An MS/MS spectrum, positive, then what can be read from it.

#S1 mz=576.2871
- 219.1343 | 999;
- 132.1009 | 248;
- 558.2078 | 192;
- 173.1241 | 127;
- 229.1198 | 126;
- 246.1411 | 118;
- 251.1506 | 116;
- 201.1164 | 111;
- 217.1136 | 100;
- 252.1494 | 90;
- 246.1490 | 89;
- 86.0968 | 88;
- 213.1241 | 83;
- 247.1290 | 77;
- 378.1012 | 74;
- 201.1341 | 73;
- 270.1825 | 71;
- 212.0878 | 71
Tentative composition C24H42N5O11+. RT 2.3 min.
Assigned peaks: 86.0968 C5H12N+; 201.1164 C13H15NO+•; 201.1341 C8H17N4O2+; 212.0878 C5H14N3O6+; 213.1241 C10H17N2O3+; 219.1343 C9H19N2O4+; 229.1198 C10H17N2O4+; 246.1411 C19H18+•; 246.1490 C15H20NO2+; 247.1290 C10H19N2O5+; 252.1494 C16H18N3+; 270.1825 C13H24N3O3+; 378.1012 C14H20NO11+

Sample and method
Source given for the study: vinegar
Instrument: Agilent 5977B,  TripleTOF5600
Material: commercial vinegar
Study: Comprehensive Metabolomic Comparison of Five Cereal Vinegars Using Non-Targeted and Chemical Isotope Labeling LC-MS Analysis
